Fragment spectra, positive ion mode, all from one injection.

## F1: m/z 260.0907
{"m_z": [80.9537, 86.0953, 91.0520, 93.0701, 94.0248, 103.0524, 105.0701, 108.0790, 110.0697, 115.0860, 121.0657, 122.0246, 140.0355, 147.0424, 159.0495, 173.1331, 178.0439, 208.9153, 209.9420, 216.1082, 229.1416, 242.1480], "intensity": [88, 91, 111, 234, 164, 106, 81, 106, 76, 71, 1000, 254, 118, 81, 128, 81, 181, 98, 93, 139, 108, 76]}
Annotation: The ion is C14H14NO4+. A better scan would help confirm this. It comes off at 1.9 min.

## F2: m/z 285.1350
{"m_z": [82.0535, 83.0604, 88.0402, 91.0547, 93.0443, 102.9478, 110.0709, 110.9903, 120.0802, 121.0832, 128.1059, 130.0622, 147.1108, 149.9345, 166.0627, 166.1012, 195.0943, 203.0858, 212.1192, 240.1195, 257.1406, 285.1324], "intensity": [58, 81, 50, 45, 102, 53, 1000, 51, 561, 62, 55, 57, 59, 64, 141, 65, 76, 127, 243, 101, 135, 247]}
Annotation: Ion formula probably C15H17N4O2+. Likely class: Carboxylic acids and derivatives. Estimated probability 0.58. It comes off at 1.9 min.
Assigned peaks: 83.0604 = C4H7N2+; 91.0547 = C7H7+; 93.0443 = C5H5N2+; 110.0709 = C5H8N3+; 120.0802 = C8H10N+; 285.1324 = precursor
Ranked candidates for C15H16N4O2 [M+H]+: 39% CYCLO(-HIS-PHE), O=C1NC(Cc2cnc[nH]2)C(=O)NC1Cc1ccccc1; 61% none of these

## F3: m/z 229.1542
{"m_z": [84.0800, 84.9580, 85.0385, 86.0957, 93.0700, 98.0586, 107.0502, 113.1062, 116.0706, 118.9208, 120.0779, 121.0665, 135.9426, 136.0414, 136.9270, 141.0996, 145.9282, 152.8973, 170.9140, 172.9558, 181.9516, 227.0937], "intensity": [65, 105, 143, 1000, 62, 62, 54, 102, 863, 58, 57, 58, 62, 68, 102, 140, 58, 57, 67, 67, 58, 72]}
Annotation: Ion C11H21N2O3+, likely [M+H]+ of C11H20N2O3; structure open. Likely class: Carboxylic acids and derivatives. Estimated probability 0.82. It comes off at 2.0 min.
Assigned peaks: 84.0800 = C5H10N+; 85.0385 = C3H5N2O+; 86.0957 = C5H12N+; 93.0700 = C7H9+; 113.1062 = C6H13N2+; 116.0706 = C5H10NO2+

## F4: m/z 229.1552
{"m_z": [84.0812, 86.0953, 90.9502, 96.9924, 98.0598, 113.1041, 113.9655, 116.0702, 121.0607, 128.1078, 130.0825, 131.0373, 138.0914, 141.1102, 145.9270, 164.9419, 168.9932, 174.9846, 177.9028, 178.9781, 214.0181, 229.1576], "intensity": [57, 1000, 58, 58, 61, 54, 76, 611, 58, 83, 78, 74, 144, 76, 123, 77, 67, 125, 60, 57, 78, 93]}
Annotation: Ion C11H21N2O3+, likely [M+H]+ of C11H20N2O3; structure open. Likely class: Carboxylic acids and derivatives. Estimated probability 0.81. It comes off at 2.0 min.
Assigned peaks: 84.0812 = C5H10N+; 86.0953 = C5H12N+; 96.9924 = C4HO3+; 98.0598 = C5H8NO+; 116.0702 = C5H10NO2+; 121.0607 = C3H9N2O3+; 138.0914 = C8H12NO+
Ranked candidates for C11H20N2O3 [M+H]+: 7% Leucylproline, CC(C)CC(N)C(=O)N1CCCC1C(=O)O; 4% H-Ile-Pro-OH, CCC(C)C(N)C(=O)N1CCCC1C(=O)O; 89% none of these

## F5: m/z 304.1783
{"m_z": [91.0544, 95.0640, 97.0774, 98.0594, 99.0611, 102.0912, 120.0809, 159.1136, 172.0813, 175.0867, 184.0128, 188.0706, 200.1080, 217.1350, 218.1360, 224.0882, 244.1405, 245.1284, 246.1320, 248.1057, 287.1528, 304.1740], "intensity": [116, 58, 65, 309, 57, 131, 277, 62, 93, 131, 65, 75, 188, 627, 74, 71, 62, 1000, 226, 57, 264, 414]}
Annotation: Ion C15H22N5O2+, likely [M+H]+ of C15H21N5O2; structure open. A better scan would help confirm this. Estimated probability 0.71. It comes off at 2.0 min.
Assigned peaks: 91.0544 = C7H7+; 98.0594 = C5H8NO+; 102.0912 = C5H12NO+; 120.0809 = C8H10N+; 175.0867 = C10H11N2O+; 188.0706 = C11H10NO2+; 245.1284 = C14H17N2O2+; 304.1740 = precursor
Ranked candidates for C15H21N5O2 [M+H]+: 18% N=C(N)NCCCC1NC(=O)C(Cc2ccccc2)NC1=O; 82% none of these

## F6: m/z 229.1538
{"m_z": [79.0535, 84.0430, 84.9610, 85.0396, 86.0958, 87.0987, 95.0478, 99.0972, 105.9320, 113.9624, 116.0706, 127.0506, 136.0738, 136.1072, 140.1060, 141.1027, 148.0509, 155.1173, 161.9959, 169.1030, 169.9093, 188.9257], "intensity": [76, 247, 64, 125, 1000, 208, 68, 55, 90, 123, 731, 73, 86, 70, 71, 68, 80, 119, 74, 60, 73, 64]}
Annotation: Tentatively H-Ile-Pro-OH, CCC(C)C(N)C(=O)N1CCCC1C(=O)O or a related isomer (C11H20N2O3, [M+H]+). Likely class: Carboxylic acids and derivatives. Estimated probability 0.56. It comes off at 2.0 min.
Assigned peaks: 79.0535 = C6H7+; 85.0396 = C3H5N2O+; 86.0958 = C5H12N+; 116.0706 = C5H10NO2+; 127.0506 = C5H7N2O2+; 140.1060 = C8H14NO+; 141.1027 = C7H13N2O+; 155.1173 = C8H15N2O+
Ranked candidates for C11H20N2O3 [M+H]+: 23% H-Ile-Pro-OH, CCC(C)C(N)C(=O)N1CCCC1C(=O)O; 6% Leucylproline, CC(C)CC(N)C(=O)N1CCCC1C(=O)O; 71% none of these

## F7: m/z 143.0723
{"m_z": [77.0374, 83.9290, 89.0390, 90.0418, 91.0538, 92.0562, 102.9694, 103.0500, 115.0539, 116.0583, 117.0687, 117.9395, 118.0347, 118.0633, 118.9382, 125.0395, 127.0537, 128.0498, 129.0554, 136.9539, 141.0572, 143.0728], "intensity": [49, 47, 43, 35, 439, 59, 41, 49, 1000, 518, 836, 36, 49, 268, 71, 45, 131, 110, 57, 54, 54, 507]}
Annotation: By mass alone: 128.0498 C9H6N+, 127.0537 C10H7+, 115.0539 C9H7+. It comes off at 2.1 min.

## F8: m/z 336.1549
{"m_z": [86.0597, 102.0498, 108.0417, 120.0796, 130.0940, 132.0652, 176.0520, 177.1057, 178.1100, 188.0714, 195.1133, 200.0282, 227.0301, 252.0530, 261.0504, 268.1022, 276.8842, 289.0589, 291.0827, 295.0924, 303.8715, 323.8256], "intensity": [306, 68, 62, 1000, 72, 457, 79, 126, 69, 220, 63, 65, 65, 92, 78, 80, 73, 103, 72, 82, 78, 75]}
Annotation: Ion formula probably C16H22N3O5+. Estimated probability 0.55. It comes off at 2.1 min.
Assigned peaks: 86.0597 = C4H8NO+; 120.0796 = C8H10N+; 132.0652 = C5H10NO3+; 195.1133 = C10H15N2O2+
Ranked candidates for C16H21N3O5 [M+H]+: 11% NC(Cc1ccccc1)C(=O)NCC(=O)N1CC(O)CC1C(=O)O (in silico); 89% none of these

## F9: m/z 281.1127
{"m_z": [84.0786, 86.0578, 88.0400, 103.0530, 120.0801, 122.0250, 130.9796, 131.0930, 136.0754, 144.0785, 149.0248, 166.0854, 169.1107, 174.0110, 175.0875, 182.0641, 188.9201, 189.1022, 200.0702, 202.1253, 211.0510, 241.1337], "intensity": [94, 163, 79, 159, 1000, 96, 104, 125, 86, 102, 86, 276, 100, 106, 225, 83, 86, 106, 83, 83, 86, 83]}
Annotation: Tentatively Asp-Phe, NC(CC(=O)O)C(=O)NC(Cc1ccccc1)C(=O)O or a related isomer (C13H16N2O5, [M+H]+). Likely class: Carboxylic acids and derivatives. Estimated probability 0.56. It comes off at 2.1 min.
Assigned peaks: 103.0530 = C8H7+; 120.0801 = C8H10N+; 136.0754 = C8H10NO+; 166.0854 = C9H12NO2+; 189.1022 = C11H13N2O+; 200.0702 = C12H10NO2+
Ranked candidates for C13H16N2O5 [M+H]+: 56% Asp-Phe, NC(CC(=O)O)C(=O)NC(Cc1ccccc1)C(=O)O; 14% H-phe-asp-oh, NC(Cc1ccccc1)C(=O)NC(CC(=O)O)C(=O)O; 30% none of these

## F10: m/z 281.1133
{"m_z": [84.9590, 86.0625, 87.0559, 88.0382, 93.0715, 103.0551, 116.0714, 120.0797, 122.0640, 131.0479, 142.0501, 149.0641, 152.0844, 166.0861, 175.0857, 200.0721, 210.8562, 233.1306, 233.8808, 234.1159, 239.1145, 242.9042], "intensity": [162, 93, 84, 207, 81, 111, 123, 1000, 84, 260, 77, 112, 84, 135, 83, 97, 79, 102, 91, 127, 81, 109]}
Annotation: Tentatively Asp-Phe, NC(CC(=O)O)C(=O)NC(Cc1ccccc1)C(=O)O or a related isomer (C13H16N2O5, [M+H]+). Likely class: Carboxylic acids and derivatives. Estimated probability 0.56. It comes off at 2.2 min.
Assigned peaks: 87.0559 = C3H7N2O+; 88.0382 = C3H6NO2+; 120.0797 = C8H10N+; 131.0479 = C9H7O+; 142.0501 = C6H8NO3+; 166.0861 = C9H12NO2+; 175.0857 = C10H11N2O+
Ranked candidates for C13H16N2O5 [M+H]+: 56% Asp-Phe, NC(CC(=O)O)C(=O)NC(Cc1ccccc1)C(=O)O; 16% H-phe-asp-oh, NC(Cc1ccccc1)C(=O)NC(CC(=O)O)C(=O)O; 6% beta-aspartyl-phenylalanine, NC(CC(=O)NC(Cc1ccccc1)C(=O)O)C(=O)O; 22% none of these

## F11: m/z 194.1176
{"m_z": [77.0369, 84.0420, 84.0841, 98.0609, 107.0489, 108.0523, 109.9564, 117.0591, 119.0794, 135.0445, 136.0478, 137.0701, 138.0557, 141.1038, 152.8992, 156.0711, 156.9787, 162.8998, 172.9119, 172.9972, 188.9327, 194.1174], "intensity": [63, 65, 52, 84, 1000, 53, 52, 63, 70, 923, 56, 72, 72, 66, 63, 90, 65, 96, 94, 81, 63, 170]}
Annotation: The ion is C11H16NO2+. A better scan would help confirm this. Estimated probability 0.98. It comes off at 2.2 min.
Assigned peaks: 107.0489 = C7H7O+; 135.0445 = C8H7O2+; 194.1174 = precursor
Ranked candidates: 13% (4-carboxyphenyl)methyl-trimethylazanium, C[N+](C)(C)Cc1ccc(C(=O)O)cc1 as [M]+; 3% 2-phenyl-2-(trimethylazaniumyl)acetate, C[N+](C)(C)C(C(=O)[O-])c1ccccc1 as [M+H]+; 3% C[N+](C)(C)CC(=O)c1ccc(O)cc1 as [M]+ (in silico); 81% none of these

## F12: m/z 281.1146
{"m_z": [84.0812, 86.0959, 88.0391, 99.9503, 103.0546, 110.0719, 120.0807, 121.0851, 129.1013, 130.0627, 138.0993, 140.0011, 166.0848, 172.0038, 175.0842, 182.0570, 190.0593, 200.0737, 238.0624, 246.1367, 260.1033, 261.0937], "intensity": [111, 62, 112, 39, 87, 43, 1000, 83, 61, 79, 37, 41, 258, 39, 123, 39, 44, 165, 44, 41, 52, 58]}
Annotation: Tentatively Asp-Phe, NC(CC(=O)O)C(=O)NC(Cc1ccccc1)C(=O)O or a related isomer (C13H16N2O5, [M+H]+). Likely class: Carboxylic acids and derivatives. Estimated probability 0.56. It comes off at 2.2 min.
Assigned peaks: 84.0812 = C5H10N+; 86.0959 = C5H12N+; 88.0391 = C3H6NO2+; 103.0546 = C8H7+; 120.0807 = C8H10N+; 129.1013 = C6H13N2O+; 166.0848 = C9H12NO2+
Ranked candidates for C13H16N2O5 [M+H]+: 56% Asp-Phe, NC(CC(=O)O)C(=O)NC(Cc1ccccc1)C(=O)O; 11% H-phe-asp-oh, NC(Cc1ccccc1)C(=O)NC(CC(=O)O)C(=O)O; 6% beta-aspartyl-phenylalanine, NC(CC(=O)NC(Cc1ccccc1)C(=O)O)C(=O)O; 27% none of these

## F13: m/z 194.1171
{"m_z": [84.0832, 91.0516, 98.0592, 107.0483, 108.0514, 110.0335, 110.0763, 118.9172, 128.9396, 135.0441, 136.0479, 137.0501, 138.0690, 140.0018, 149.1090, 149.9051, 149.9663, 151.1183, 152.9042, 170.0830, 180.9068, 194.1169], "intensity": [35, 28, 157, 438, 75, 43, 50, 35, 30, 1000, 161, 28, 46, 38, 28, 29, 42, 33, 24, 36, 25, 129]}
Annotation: The ion is C11H16NO2+. A better scan would help confirm this. Estimated probability 0.97. It comes off at 2.2 min.
Assigned peaks: 98.0592 = C5H8NO+; 107.0483 = C7H7O+; 135.0441 = C8H7O2+; 194.1169 = precursor
Ranked candidates for C11H16NO2 [M]+: 30% (4-carboxyphenyl)methyl-trimethylazanium, C[N+](C)(C)Cc1ccc(C(=O)O)cc1; 70% none of these

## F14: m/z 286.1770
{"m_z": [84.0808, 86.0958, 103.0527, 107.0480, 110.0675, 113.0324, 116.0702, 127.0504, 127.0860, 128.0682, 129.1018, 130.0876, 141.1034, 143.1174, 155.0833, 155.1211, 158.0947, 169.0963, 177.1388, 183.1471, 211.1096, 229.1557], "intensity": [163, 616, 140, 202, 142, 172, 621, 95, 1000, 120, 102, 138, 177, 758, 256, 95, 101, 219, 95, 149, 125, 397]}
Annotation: Ion C13H24N3O4+, likely [M+H]+ of C13H23N3O4; structure open. Likely class: Carboxylic acids and derivatives. Estimated probability 0.82. It comes off at 2.3 min.
Assigned peaks: 84.0808 = C5H10N+; 86.0958 = C5H12N+; 107.0480 = C7H7O+; 116.0702 = C5H10NO2+; 127.0504 = C5H7N2O2+; 127.0860 = C6H11N2O+; 129.1018 = C6H13N2O+; 143.1174 = C7H15N2O+; 169.0963 = C8H13N2O2+; 177.1388 = C11H17N2+
Ranked candidates for C13H23N3O4 [M+H]+: 19% CC(C)CC(N)C(=O)NCC(=O)N1CCCC1C(=O)O; 15% Ile-Gly-Pro, CCC(C)C(N)C(=O)NCC(=O)N1CCCC1C(=O)O; 8% Gly-Leu-Pro, CC(C)CC(NC(=O)CN)C(=O)N1CCCC1C(=O)O; 7% Gly-Ile-Pro, CCC(C)C(NC(=O)CN)C(=O)N1CCCC1C(=O)O; 51% none of these

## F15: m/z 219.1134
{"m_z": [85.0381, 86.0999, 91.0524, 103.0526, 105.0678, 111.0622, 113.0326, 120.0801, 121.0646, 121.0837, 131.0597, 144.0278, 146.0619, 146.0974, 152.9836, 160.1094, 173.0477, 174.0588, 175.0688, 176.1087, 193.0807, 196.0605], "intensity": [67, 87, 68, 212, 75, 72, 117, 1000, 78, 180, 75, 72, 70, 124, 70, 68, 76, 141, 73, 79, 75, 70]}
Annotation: Ion C12H15N2O2+, likely [M+H]+ of C12H14N2O2; structure open. Estimated probability 0.76. It comes off at 2.6 min.
Assigned peaks: 120.0801 = C8H10N+; 121.0646 = C8H9O+; 131.0597 = C8H7N2+

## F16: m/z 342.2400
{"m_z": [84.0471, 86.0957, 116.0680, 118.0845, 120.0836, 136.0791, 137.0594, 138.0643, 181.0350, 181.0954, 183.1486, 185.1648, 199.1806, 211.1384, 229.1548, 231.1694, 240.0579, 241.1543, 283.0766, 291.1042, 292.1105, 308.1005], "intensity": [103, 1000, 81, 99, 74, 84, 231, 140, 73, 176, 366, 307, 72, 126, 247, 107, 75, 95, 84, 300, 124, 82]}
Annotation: Ion C17H32N3O4+, likely [M+H]+ of C17H31N3O4; structure open. A better scan would help confirm this. Estimated probability 0.79. It comes off at 2.6 min.
Assigned peaks: 86.0957 = C5H12N+; 137.0594 = C8H9O2+; 183.1486 = C10H19N2O+; 185.1648 = C10H21N2O+; 199.1806 = C11H23N2O+; 229.1548 = C11H21N2O3+; 231.1694 = C11H23N2O3+; 241.1543 = C12H21N2O3+
Ranked candidates for C17H31N3O4 [M+H]+: 7% Ile-Ile-Pro, CCC(C)C(N)C(=O)NC(C(=O)N1CCCC1C(=O)O)C(C)CC; 5% diprotin A, CCC(C)C(N)C(=O)N1CCCC1C(=O)NC(C(=O)O)C(C)CC; 5% Ile-Leu-Pro, CCC(C)C(N)C(=O)NC(CC(C)C)C(=O)N1CCCC1C(=O)O; 4% Leu-Leu-Pro, CC(C)CC(N)C(=O)NC(CC(C)C)C(=O)N1CCCC1C(=O)O; 3% Leu-Ile-Pro, CCC(C)C(NC(=O)C(N)CC(C)C)C(=O)N1CCCC1C(=O)O; 76% none of these

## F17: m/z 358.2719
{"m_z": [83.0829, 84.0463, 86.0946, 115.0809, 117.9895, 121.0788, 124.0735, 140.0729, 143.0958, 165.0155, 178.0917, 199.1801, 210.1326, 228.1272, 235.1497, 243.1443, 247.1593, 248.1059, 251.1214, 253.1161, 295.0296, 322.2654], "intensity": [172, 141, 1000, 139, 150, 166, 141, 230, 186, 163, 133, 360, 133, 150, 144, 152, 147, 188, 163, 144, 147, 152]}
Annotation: Ion formula probably C18H36N3O4+. A better scan would help confirm this. Much of the strong signal is not assigned to this ion. It comes off at 2.7 min.

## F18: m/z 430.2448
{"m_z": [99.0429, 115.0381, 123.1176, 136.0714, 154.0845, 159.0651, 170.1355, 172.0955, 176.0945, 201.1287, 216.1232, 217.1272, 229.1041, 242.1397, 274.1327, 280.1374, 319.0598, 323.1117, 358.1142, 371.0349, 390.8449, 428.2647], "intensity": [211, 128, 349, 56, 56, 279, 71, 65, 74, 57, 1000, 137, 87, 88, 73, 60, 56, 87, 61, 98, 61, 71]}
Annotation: Ion formula probably C21H36NO8+. A better scan would help confirm this. Estimated probability 0.78. It comes off at 2.8 min.
Assigned peaks: 99.0429 = C5H7O2+; 115.0381 = C5H7O3+; 159.0651 = C7H11O4+; 172.0955 = C8H14NO3+; 216.1232 = C10H18NO4+; 280.1374 = C11H22NO7+

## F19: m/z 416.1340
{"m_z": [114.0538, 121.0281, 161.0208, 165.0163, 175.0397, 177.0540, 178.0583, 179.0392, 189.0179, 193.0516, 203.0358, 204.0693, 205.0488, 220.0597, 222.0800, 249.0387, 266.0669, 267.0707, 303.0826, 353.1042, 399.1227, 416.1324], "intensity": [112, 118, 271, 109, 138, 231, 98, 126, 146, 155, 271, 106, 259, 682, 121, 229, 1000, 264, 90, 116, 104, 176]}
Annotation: By mass alone: 114.0538 C5H8NO2+. Ranked ion formulas (unconfirmed): C13H26N3O10S+ (96% of fragment height). It comes off at 2.9 min.

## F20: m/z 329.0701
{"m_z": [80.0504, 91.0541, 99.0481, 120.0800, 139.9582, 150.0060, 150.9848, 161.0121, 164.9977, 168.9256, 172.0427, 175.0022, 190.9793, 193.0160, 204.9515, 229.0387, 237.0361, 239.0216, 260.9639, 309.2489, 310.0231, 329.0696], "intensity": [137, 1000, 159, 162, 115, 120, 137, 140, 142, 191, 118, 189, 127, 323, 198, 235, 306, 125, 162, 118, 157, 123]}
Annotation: By mass alone: 120.0800 C8H10N+, 91.0541 C7H7+. Commonly read as 120.0800 (phenylalanine immonium), 91.0541 (benzyl or tropylium), though other structures fit. It comes off at 3.1 min.

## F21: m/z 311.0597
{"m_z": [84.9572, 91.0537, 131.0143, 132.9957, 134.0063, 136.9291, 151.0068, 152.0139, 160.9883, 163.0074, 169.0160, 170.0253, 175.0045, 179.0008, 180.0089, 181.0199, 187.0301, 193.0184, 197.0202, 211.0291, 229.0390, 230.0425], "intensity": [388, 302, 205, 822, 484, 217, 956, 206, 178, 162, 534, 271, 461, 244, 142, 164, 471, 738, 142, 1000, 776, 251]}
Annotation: Probably not a sample metabolite as such: calcium adduct ion, CaC13H18NO3Cl+. Estimated probability 0.50. It comes off at 3.1 min.

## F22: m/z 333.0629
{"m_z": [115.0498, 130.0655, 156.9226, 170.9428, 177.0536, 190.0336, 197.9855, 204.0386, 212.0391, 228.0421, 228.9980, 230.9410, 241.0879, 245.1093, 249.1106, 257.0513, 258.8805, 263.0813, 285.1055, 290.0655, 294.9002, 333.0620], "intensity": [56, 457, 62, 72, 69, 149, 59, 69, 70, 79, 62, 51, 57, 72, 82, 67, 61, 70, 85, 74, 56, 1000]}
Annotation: The ion is C12H14N4NaO4S+. Another ion of the same compound would help confirm this. It comes off at 3.4 min.

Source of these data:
Species: Parabacteroides
Mass spectrometer: maXis
Medium: fecal culture medium with bile salts
Time: 72 h anaerobic incubation
Extract: methanol
Method: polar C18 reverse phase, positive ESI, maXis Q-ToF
Strain: Parabacteroides sp. 31_2
Material: bacterial culture
Title: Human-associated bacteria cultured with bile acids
